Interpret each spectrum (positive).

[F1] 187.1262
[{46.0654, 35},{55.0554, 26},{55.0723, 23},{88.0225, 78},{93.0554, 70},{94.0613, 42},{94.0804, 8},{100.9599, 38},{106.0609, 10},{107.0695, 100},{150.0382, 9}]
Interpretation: Fragments with one fitting formula: 46.0654 C2H8N+. Observed at 0.7 min.

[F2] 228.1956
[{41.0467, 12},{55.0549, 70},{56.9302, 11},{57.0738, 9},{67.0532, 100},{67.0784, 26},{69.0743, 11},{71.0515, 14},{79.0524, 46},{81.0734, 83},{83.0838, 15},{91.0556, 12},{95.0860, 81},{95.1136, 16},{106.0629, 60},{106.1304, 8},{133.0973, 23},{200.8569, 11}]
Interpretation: Ion formula C13H26NO2+; adduct and structure open. Some main peaks are unassigned, so the spectrum may be mixed. Observed at 0.7 min.

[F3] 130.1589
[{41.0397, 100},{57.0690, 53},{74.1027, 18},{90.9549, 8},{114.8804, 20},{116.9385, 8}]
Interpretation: Tentative composition C8H20N+. Observed at 0.6 min.

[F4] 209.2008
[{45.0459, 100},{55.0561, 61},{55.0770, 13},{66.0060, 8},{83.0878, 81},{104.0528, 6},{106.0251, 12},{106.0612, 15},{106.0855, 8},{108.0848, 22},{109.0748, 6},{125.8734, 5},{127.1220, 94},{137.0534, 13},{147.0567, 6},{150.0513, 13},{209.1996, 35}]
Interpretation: Fragments with one fitting formula: 127.1220 C7H15N2+. Observed at 0.6 min.

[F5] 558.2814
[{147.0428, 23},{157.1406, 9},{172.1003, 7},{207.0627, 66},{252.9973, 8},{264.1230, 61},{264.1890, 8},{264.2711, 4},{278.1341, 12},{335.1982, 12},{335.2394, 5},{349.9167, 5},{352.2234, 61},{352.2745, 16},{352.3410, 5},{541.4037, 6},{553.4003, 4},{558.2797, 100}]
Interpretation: C29H40N3O8+; most likely C29H39N3O8 as [M+H]+. No structure assigned. Observed at 0.5 min.
Chance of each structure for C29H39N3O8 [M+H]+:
  N(1),N(8)-bis(sinapoyl)-spermidine, COc1cc(C=CC(=O)NCCCCNCCCNC(=O)C=Cc2cc(OC)c(O)c(OC)c2)cc(OC)c1O, p=0.39
  COc1cc(C=CC(=O)NCCCN(CCCCN)C(=O)C=Cc2cc(OC)c(O)c(OC)c2)cc(OC)c1O, p=0.16
  COc1cc(C=CC(=O)N(CCCNCCCCN)C(=O)C=Cc2cc(OC)c(O)c(OC)c2)cc(OC)c1O, p=0.05
  other, p=0.40

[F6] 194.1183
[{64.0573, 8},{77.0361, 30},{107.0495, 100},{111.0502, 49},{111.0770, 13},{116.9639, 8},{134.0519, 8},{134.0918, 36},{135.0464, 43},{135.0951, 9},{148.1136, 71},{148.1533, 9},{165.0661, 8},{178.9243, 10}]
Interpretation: Ion formula C11H16NO2+; adduct and structure open. Some main peaks are unassigned, so the spectrum may be mixed. Observed at 0.8 min.

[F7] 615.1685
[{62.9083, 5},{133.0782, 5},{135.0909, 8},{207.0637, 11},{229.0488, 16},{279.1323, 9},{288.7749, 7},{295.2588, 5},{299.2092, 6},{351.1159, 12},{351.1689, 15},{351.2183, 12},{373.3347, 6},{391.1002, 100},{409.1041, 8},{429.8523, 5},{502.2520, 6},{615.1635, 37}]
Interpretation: Tentatively Disinapoyl Hexoside, COc1cc(C=CC(=O)OC2OC(CO)C(O)C(O)C2OC(=O)C=Cc2cc(OC)c(O)c(OC)c2)cc(OC)c1O or a related isomer (C28H32O14, [M+Na]+). Observed at 0.6 min.

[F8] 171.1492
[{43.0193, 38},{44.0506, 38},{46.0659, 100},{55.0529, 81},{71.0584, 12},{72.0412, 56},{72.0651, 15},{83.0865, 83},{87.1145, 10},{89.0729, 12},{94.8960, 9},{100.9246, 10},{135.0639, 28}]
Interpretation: Ion formula C9H19N2O+; adduct and structure open. A better scan would help confirm this. Observed at 0.7 min.

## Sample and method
Sample origin: Arabidopsis thaliana
This injection: genotype: transgenic line 133 (introduced gene); method: Q-TOF positive MS/MS
Data set: Metabolomics Workbench ST000320 - GNPS - Single treatment gene impact on Arabidopsis metabolites
Repository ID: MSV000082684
